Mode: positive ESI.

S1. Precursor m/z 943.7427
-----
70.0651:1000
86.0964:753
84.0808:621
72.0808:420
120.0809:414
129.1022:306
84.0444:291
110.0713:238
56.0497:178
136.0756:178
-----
Small ions: 110.0713 C5H8N3+, 86.0964 C5H12N+, 84.0808 C5H10N+, 84.0444 C4H6NO+, 72.0808 C4H10N+, 70.0651 C4H8N+, 56.0497 C3H6N+. Possible markers: 110.0713 (histidine immonium), 86.0964 (leucine or isoleucine immonium), 84.0808 (lysine or pipecolate immonium). RT = 5.3 min

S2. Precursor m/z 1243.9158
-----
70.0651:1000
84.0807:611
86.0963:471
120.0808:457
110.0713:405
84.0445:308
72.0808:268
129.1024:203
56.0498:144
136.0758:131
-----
Small ions: 110.0713 C5H8N3+, 86.0963 C5H12N+, 84.0807 C5H10N+, 84.0445 C4H6NO+, 72.0808 C4H10N+, 70.0651 C4H8N+, 56.0498 C3H6N+. Possible markers: 110.0713 (histidine immonium), 86.0963 (leucine or isoleucine immonium), 84.0807 (lysine or pipecolate immonium). RT = 5.3 min

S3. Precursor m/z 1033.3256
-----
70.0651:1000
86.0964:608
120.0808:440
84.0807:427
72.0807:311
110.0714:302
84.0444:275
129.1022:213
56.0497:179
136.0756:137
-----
Small ions: 110.0714 C5H8N3+, 86.0964 C5H12N+, 84.0807 C5H10N+, 84.0444 C4H6NO+, 72.0807 C4H10N+, 70.0651 C4H8N+, 56.0497 C3H6N+. Possible markers: 110.0714 (histidine immonium), 86.0964 (leucine or isoleucine immonium), 84.0807 (lysine or pipecolate immonium). RT = 5.3 min

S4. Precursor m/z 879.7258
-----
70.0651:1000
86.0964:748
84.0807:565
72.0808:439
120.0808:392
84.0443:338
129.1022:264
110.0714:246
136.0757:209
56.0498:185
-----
Small ions: 110.0714 C5H8N3+, 86.0964 C5H12N+, 84.0807 C5H10N+, 84.0443 C4H6NO+, 72.0808 C4H10N+, 70.0651 C4H8N+, 56.0498 C3H6N+. Possible markers: 110.0714 (histidine immonium), 86.0964 (leucine or isoleucine immonium), 84.0807 (lysine or pipecolate immonium). RT = 5.3 min

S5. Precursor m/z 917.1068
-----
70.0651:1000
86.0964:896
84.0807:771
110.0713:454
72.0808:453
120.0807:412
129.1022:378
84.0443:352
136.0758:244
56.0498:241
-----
Small ions: 110.0713 C5H8N3+, 86.0964 C5H12N+, 84.0807 C5H10N+, 84.0443 C4H6NO+, 72.0808 C4H10N+, 70.0651 C4H8N+, 56.0498 C3H6N+. Possible markers: 110.0713 (histidine immonium), 86.0964 (leucine or isoleucine immonium), 84.0807 (lysine or pipecolate immonium). RT = 5.3 min

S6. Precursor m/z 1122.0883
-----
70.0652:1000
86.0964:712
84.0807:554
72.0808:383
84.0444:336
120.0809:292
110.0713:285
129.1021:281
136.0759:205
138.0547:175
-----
Small ions: 138.0547 C7H8NO2+, 110.0713 C5H8N3+, 86.0964 C5H12N+, 84.0807 C5H10N+, 84.0444 C4H6NO+, 72.0808 C4H10N+, 70.0652 C4H8N+. Possible markers: 110.0713 (histidine immonium), 86.0964 (leucine or isoleucine immonium), 84.0807 (lysine or pipecolate immonium). RT = 5.3 min

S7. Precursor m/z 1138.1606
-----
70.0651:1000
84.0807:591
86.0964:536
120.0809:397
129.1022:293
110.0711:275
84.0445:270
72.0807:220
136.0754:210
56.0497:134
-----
Small ions: 110.0711 C5H8N3+, 86.0964 C5H12N+, 84.0807 C5H10N+, 84.0445 C4H6NO+, 72.0807 C4H10N+, 70.0651 C4H8N+, 56.0497 C3H6N+. Possible markers: 110.0711 (histidine immonium), 86.0964 (leucine or isoleucine immonium), 84.0807 (lysine or pipecolate immonium). RT = 5.3 min

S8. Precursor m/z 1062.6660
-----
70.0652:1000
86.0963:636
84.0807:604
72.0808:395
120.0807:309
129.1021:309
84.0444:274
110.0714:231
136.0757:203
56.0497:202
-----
Small ions: 110.0714 C5H8N3+, 86.0963 C5H12N+, 84.0807 C5H10N+, 84.0444 C4H6NO+, 72.0808 C4H10N+, 70.0652 C4H8N+, 56.0497 C3H6N+. Possible markers: 110.0714 (histidine immonium), 86.0963 (leucine or isoleucine immonium), 84.0807 (lysine or pipecolate immonium). RT = 5.3 min

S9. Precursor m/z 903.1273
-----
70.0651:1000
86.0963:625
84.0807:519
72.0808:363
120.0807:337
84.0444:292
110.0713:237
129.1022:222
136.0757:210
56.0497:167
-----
Small ions: 110.0713 C5H8N3+, 86.0963 C5H12N+, 84.0807 C5H10N+, 84.0444 C4H6NO+, 72.0808 C4H10N+, 70.0651 C4H8N+, 56.0497 C3H6N+. Possible markers: 110.0713 (histidine immonium), 86.0963 (leucine or isoleucine immonium), 84.0807 (lysine or pipecolate immonium). RT = 5.3 min

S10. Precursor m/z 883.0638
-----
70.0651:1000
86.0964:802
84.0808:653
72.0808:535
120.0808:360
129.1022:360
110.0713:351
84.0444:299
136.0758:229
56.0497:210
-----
Small ions: 110.0713 C5H8N3+, 86.0964 C5H12N+, 84.0808 C5H10N+, 84.0444 C4H6NO+, 72.0808 C4H10N+, 70.0651 C4H8N+, 56.0497 C3H6N+. Possible markers: 110.0713 (histidine immonium), 86.0964 (leucine or isoleucine immonium), 84.0808 (lysine or pipecolate immonium). RT = 5.3 min

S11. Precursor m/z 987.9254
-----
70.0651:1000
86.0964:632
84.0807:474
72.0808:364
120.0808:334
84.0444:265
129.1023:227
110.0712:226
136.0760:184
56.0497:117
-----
Small ions: 110.0712 C5H8N3+, 86.0964 C5H12N+, 84.0807 C5H10N+, 84.0444 C4H6NO+, 72.0808 C4H10N+, 70.0651 C4H8N+, 56.0497 C3H6N+. Possible markers: 110.0712 (histidine immonium), 86.0964 (leucine or isoleucine immonium), 84.0807 (lysine or pipecolate immonium). RT = 5.3 min

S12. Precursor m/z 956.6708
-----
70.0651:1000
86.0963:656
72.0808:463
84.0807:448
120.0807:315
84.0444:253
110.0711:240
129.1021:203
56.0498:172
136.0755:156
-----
Small ions: 110.0711 C5H8N3+, 86.0963 C5H12N+, 84.0807 C5H10N+, 84.0444 C4H6NO+, 72.0808 C4H10N+, 70.0651 C4H8N+, 56.0498 C3H6N+. Possible markers: 110.0711 (histidine immonium), 86.0963 (leucine or isoleucine immonium), 84.0807 (lysine or pipecolate immonium). RT = 5.3 min

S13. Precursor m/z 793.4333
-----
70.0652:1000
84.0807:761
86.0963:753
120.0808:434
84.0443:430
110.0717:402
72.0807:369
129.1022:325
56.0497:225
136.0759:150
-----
Small ions: 86.0963 C5H12N+, 84.0807 C5H10N+, 84.0443 C4H6NO+, 72.0807 C4H10N+, 70.0652 C4H8N+, 56.0497 C3H6N+. Possible markers: 86.0963 (leucine or isoleucine immonium), 84.0807 (lysine or pipecolate immonium), 84.0443 (glutamate or glutamine fragment). RT = 5.3 min

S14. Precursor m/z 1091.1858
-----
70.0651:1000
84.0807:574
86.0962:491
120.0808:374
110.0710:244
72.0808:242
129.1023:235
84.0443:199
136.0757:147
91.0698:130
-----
Small ions: 110.0710 C5H8N3+, 86.0962 C5H12N+, 84.0807 C5H10N+, 84.0443 C4H6NO+, 72.0808 C4H10N+, 70.0651 C4H8N+. Possible markers: 110.0710 (histidine immonium), 86.0962 (leucine or isoleucine immonium), 84.0807 (lysine or pipecolate immonium). RT = 5.3 min

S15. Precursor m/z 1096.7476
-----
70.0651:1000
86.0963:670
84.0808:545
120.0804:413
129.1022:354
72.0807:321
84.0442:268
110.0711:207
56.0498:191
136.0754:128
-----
Small ions: 110.0711 C5H8N3+, 86.0963 C5H12N+, 84.0808 C5H10N+, 84.0442 C4H6NO+, 72.0807 C4H10N+, 70.0651 C4H8N+, 56.0498 C3H6N+. Possible markers: 110.0711 (histidine immonium), 86.0963 (leucine or isoleucine immonium), 84.0808 (lysine or pipecolate immonium). RT = 5.3 min

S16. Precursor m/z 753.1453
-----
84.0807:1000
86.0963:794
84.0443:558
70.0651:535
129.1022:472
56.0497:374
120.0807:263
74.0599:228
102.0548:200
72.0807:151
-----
Small ions: 102.0548 C4H8NO2+, 86.0963 C5H12N+, 84.0807 C5H10N+, 84.0443 C4H6NO+, 74.0599 C3H8NO+, 72.0807 C4H10N+, 70.0651 C4H8N+, 56.0497 C3H6N+. Possible markers: 86.0963 (leucine or isoleucine immonium), 84.0807 (lysine or pipecolate immonium), 84.0443 (glutamate or glutamine fragment). RT = 5.4 min

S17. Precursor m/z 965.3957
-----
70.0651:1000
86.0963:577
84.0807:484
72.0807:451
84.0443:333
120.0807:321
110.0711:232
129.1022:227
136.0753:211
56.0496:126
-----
Small ions: 110.0711 C5H8N3+, 86.0963 C5H12N+, 84.0807 C5H10N+, 84.0443 C4H6NO+, 72.0807 C4H10N+, 70.0651 C4H8N+, 56.0496 C3H6N+. Possible markers: 110.0711 (histidine immonium), 86.0963 (leucine or isoleucine immonium), 84.0807 (lysine or pipecolate immonium). RT = 5.4 min

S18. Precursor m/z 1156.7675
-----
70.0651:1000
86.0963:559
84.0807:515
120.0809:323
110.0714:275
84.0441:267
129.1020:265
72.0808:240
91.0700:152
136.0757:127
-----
Small ions: 110.0714 C5H8N3+, 86.0963 C5H12N+, 84.0807 C5H10N+, 84.0441 C4H6NO+, 72.0808 C4H10N+, 70.0651 C4H8N+. Possible markers: 110.0714 (histidine immonium), 86.0963 (leucine or isoleucine immonium), 84.0807 (lysine or pipecolate immonium). RT = 5.4 min

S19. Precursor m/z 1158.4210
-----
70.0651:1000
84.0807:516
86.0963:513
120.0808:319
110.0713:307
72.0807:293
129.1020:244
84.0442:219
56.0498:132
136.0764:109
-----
Small ions: 110.0713 C5H8N3+, 86.0963 C5H12N+, 84.0807 C5H10N+, 84.0442 C4H6NO+, 72.0807 C4H10N+, 70.0651 C4H8N+, 56.0498 C3H6N+. Possible markers: 110.0713 (histidine immonium), 86.0963 (leucine or isoleucine immonium), 84.0807 (lysine or pipecolate immonium). RT = 5.4 min

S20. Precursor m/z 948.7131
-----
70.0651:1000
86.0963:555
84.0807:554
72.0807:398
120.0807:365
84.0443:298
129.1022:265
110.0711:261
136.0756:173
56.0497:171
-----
Small ions: 110.0711 C5H8N3+, 86.0963 C5H12N+, 84.0807 C5H10N+, 84.0443 C4H6NO+, 72.0807 C4H10N+, 70.0651 C4H8N+, 56.0497 C3H6N+. Possible markers: 110.0711 (histidine immonium), 86.0963 (leucine or isoleucine immonium), 84.0807 (lysine or pipecolate immonium). RT = 5.4 min

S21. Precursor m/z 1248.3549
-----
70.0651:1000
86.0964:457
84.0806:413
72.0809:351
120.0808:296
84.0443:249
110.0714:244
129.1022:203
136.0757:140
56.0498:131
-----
Small ions: 110.0714 C5H8N3+, 86.0964 C5H12N+, 84.0806 C5H10N+, 84.0443 C4H6NO+, 72.0809 C4H10N+, 70.0651 C4H8N+, 56.0498 C3H6N+. Possible markers: 110.0714 (histidine immonium), 86.0964 (leucine or isoleucine immonium), 84.0806 (lysine or pipecolate immonium). RT = 5.4 min

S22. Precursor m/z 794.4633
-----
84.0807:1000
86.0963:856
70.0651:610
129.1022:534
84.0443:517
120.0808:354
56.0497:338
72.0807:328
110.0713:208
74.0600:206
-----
Small ions: 110.0713 C5H8N3+, 86.0963 C5H12N+, 84.0807 C5H10N+, 84.0443 C4H6NO+, 74.0600 C3H8NO+, 72.0807 C4H10N+, 70.0651 C4H8N+, 56.0497 C3H6N+. Possible markers: 110.0713 (histidine immonium), 86.0963 (leucine or isoleucine immonium), 84.0807 (lysine or pipecolate immonium). RT = 5.4 min

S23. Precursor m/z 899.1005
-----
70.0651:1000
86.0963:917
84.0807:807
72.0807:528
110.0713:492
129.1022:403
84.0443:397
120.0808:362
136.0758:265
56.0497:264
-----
Small ions: 110.0713 C5H8N3+, 86.0963 C5H12N+, 84.0807 C5H10N+, 84.0443 C4H6NO+, 72.0807 C4H10N+, 70.0651 C4H8N+, 56.0497 C3H6N+. Possible markers: 110.0713 (histidine immonium), 86.0963 (leucine or isoleucine immonium), 84.0807 (lysine or pipecolate immonium). RT = 5.4 min

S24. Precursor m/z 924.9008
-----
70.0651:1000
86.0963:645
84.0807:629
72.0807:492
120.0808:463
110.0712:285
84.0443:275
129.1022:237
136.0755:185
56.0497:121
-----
Small ions: 110.0712 C5H8N3+, 86.0963 C5H12N+, 84.0807 C5H10N+, 84.0443 C4H6NO+, 72.0807 C4H10N+, 70.0651 C4H8N+, 56.0497 C3H6N+. Possible markers: 110.0712 (histidine immonium), 86.0963 (leucine or isoleucine immonium), 84.0807 (lysine or pipecolate immonium). RT = 5.4 min

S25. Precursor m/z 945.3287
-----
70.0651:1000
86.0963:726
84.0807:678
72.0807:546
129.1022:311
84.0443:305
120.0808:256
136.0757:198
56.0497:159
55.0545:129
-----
Small ions: 86.0963 C5H12N+, 84.0807 C5H10N+, 84.0443 C4H6NO+, 72.0807 C4H10N+, 70.0651 C4H8N+, 56.0497 C3H6N+, 55.0545 C4H7+. Possible markers: 86.0963 (leucine or isoleucine immonium), 84.0807 (lysine or pipecolate immonium), 84.0443 (glutamate or glutamine fragment). RT = 5.4 min

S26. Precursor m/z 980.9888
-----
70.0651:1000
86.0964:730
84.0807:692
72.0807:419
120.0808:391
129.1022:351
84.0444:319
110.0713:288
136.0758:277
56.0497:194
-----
Small ions: 110.0713 C5H8N3+, 86.0964 C5H12N+, 84.0807 C5H10N+, 84.0444 C4H6NO+, 72.0807 C4H10N+, 70.0651 C4H8N+, 56.0497 C3H6N+. Possible markers: 110.0713 (histidine immonium), 86.0964 (leucine or isoleucine immonium), 84.0807 (lysine or pipecolate immonium). RT = 5.4 min

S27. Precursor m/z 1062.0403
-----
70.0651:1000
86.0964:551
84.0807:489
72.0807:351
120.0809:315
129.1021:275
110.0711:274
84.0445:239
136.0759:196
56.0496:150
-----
Small ions: 110.0711 C5H8N3+, 86.0964 C5H12N+, 84.0807 C5H10N+, 84.0445 C4H6NO+, 72.0807 C4H10N+, 70.0651 C4H8N+, 56.0496 C3H6N+. Possible markers: 110.0711 (histidine immonium), 86.0964 (leucine or isoleucine immonium), 84.0807 (lysine or pipecolate immonium). RT = 5.4 min

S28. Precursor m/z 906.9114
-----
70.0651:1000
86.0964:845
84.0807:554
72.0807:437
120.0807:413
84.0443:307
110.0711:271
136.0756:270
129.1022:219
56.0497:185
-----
Small ions: 110.0711 C5H8N3+, 86.0964 C5H12N+, 84.0807 C5H10N+, 84.0443 C4H6NO+, 72.0807 C4H10N+, 70.0651 C4H8N+, 56.0497 C3H6N+. Possible markers: 110.0711 (histidine immonium), 86.0964 (leucine or isoleucine immonium), 84.0807 (lysine or pipecolate immonium). RT = 5.4 min

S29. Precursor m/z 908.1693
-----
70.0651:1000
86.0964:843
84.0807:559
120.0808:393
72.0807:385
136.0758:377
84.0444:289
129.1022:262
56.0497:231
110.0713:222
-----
Small ions: 110.0713 C5H8N3+, 86.0964 C5H12N+, 84.0807 C5H10N+, 84.0444 C4H6NO+, 72.0807 C4H10N+, 70.0651 C4H8N+, 56.0497 C3H6N+. Possible markers: 110.0713 (histidine immonium), 86.0964 (leucine or isoleucine immonium), 84.0807 (lysine or pipecolate immonium). RT = 5.4 min

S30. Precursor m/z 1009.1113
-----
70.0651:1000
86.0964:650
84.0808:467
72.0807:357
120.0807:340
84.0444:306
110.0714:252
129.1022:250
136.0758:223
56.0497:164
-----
Small ions: 110.0714 C5H8N3+, 86.0964 C5H12N+, 84.0808 C5H10N+, 84.0444 C4H6NO+, 72.0807 C4H10N+, 70.0651 C4H8N+, 56.0497 C3H6N+. Possible markers: 110.0714 (histidine immonium), 86.0964 (leucine or isoleucine immonium), 84.0808 (lysine or pipecolate immonium). RT = 5.5 min

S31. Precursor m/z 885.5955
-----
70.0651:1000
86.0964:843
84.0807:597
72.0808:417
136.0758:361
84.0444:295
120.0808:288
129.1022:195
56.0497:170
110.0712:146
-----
Small ions: 110.0712 C5H8N3+, 86.0964 C5H12N+, 84.0807 C5H10N+, 84.0444 C4H6NO+, 72.0808 C4H10N+, 70.0651 C4H8N+, 56.0497 C3H6N+. Possible markers: 86.0964 (leucine or isoleucine immonium), 84.0807 (lysine or pipecolate immonium), 84.0444 (glutamate or glutamine fragment). RT = 5.5 min

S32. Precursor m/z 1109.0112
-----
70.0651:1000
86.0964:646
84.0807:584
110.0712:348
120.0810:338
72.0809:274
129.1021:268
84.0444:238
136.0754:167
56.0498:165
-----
Small ions: 110.0712 C5H8N3+, 86.0964 C5H12N+, 84.0807 C5H10N+, 84.0444 C4H6NO+, 72.0809 C4H10N+, 70.0651 C4H8N+, 56.0498 C3H6N+. Possible markers: 110.0712 (histidine immonium), 86.0964 (leucine or isoleucine immonium), 84.0807 (lysine or pipecolate immonium). RT = 5.5 min

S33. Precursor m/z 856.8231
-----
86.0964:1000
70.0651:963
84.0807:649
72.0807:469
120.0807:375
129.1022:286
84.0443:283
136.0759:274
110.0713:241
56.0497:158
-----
Small ions: 110.0713 C5H8N3+, 86.0964 C5H12N+, 84.0807 C5H10N+, 84.0443 C4H6NO+, 72.0807 C4H10N+, 70.0651 C4H8N+, 56.0497 C3H6N+. Possible markers: 110.0713 (histidine immonium), 86.0964 (leucine or isoleucine immonium), 84.0807 (lysine or pipecolate immonium). RT = 5.5 min

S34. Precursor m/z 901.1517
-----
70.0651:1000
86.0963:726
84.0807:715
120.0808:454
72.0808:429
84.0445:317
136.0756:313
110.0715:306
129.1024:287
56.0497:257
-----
Small ions: 110.0715 C5H8N3+, 86.0963 C5H12N+, 84.0807 C5H10N+, 84.0445 C4H6NO+, 72.0808 C4H10N+, 70.0651 C4H8N+, 56.0497 C3H6N+. Possible markers: 110.0715 (histidine immonium), 86.0963 (leucine or isoleucine immonium), 84.0807 (lysine or pipecolate immonium). RT = 5.5 min

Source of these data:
Species: Mus musculus
Mass spectrometer: Q Exactive
Preparation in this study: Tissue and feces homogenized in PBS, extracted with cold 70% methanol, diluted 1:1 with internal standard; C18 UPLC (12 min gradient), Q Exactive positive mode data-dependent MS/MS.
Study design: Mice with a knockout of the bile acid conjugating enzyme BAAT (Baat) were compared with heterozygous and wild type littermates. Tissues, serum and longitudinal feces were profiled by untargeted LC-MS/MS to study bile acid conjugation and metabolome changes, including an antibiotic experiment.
Run details: material: liver; extract: 70% methanol
Project: BAAT knockout mouse metabolome
Accession: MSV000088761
